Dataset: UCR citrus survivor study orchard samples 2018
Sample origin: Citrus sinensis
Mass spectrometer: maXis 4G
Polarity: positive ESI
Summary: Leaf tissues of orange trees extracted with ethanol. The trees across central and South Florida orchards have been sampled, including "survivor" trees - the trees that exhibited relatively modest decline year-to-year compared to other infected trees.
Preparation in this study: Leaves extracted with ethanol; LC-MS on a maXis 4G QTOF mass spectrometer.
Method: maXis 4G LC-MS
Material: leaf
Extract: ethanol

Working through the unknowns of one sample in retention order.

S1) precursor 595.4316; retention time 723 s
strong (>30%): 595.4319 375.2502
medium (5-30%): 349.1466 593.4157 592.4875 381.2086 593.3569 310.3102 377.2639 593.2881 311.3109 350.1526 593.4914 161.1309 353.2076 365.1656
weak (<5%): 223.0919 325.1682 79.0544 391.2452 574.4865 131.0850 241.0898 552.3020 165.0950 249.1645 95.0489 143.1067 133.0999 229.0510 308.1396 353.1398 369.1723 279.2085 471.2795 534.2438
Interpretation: By mass alone: 133.0999 C10H13+, 131.0850 C10H11+, 95.0489 C6H7O+.

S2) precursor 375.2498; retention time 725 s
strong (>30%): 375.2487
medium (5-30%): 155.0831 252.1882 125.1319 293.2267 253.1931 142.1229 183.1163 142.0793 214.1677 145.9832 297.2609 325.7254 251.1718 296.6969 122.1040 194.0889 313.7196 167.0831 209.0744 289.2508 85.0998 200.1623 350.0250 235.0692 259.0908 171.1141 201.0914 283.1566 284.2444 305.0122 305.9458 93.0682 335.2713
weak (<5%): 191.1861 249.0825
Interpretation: Tentative composition C21H36NaO4+.

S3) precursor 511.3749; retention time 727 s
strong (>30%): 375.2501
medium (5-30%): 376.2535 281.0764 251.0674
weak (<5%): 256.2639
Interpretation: Tentative composition C31H52NaO4+. Confidence 0.66.
Assigned peaks: 375.2501 C23H35O4+

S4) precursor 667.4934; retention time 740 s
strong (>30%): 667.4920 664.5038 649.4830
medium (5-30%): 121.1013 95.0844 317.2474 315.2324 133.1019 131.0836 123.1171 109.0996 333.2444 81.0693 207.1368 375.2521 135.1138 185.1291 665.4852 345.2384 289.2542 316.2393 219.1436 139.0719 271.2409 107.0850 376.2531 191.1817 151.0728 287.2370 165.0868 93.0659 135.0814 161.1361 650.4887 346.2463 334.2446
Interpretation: Tentative composition C42H67O6+. This scan alone may not settle the call.

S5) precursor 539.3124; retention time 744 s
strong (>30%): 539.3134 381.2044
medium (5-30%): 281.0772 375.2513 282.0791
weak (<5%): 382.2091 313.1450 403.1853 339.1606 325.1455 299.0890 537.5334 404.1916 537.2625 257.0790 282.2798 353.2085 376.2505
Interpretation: Tentative composition C34H44NaO4+. Another ion of the same compound would help confirm this. Confidence 0.79.
Assigned peaks: 539.3134 precursor; 403.1853 C24H28NaO4+; 381.2044 C24H29O4+; 375.2513 C23H35O4+; 353.2085 C23H29O3+; 281.0772 C15H14NaO4+; 257.0790 C15H13O4+

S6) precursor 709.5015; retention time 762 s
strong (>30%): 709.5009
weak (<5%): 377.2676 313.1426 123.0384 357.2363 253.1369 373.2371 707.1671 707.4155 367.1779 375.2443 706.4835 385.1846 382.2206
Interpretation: Tentative composition C42H70NaO7+. Another ion of the same compound would help confirm this.

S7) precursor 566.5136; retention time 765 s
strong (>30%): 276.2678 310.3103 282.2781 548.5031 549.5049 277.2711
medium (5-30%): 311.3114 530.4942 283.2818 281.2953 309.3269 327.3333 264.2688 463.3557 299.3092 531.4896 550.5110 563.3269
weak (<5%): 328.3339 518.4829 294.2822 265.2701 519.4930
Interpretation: Tentative composition C35H68NO4+. Another ion of the same compound would help confirm this.

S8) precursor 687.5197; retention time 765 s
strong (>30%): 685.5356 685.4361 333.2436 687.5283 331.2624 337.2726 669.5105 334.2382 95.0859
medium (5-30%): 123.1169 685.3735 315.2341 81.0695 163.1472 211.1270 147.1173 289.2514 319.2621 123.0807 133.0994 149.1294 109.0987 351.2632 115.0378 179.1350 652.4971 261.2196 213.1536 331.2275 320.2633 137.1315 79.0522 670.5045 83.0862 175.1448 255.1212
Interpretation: By mass alone: 163.1472 C12H19+, 137.1315 C10H17+, 115.0378 C5H7O3+, 81.0695 C6H9+.

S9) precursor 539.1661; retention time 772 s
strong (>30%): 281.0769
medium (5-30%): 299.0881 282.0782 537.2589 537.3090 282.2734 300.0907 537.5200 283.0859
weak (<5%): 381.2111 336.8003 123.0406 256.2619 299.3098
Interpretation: Tentative composition C30H28NaO8+. This scan alone may not settle the call. Confidence 0.82.
Assigned peaks: 299.0881 C15H16NaO5+; 281.0769 C15H14NaO4+; 123.0406 C5H8NaO2+

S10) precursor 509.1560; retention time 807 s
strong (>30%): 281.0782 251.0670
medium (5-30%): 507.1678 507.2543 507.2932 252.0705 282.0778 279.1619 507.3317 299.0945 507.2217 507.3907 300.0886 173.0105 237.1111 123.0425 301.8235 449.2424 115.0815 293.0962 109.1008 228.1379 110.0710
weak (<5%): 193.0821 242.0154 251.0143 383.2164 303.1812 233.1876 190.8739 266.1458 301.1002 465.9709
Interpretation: By mass alone: 110.0710 C5H8N3+, 109.1008 C8H13+.

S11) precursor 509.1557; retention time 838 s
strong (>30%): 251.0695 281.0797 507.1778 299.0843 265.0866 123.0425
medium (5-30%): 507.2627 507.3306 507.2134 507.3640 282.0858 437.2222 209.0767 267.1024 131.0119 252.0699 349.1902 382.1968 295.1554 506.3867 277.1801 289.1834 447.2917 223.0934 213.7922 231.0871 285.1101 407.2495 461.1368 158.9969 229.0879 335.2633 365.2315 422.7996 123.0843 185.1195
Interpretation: Tentative composition C29H26NaO7+. Confidence 0.59.
Assigned peaks: 285.1101 C17H17O4+; 281.0797 C17H13O4+; 251.0695 C16H11O3+; 223.0934 C10H16NaO4+; 209.0767 C9H14NaO4+; 123.0425 C7H7O2+

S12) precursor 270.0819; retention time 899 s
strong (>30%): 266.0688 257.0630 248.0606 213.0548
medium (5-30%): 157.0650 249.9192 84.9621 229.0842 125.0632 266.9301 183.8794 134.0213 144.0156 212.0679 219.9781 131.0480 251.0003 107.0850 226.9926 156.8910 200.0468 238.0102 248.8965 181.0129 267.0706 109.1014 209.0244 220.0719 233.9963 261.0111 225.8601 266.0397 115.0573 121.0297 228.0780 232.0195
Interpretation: By mass alone: 131.0480 C9H7O+.
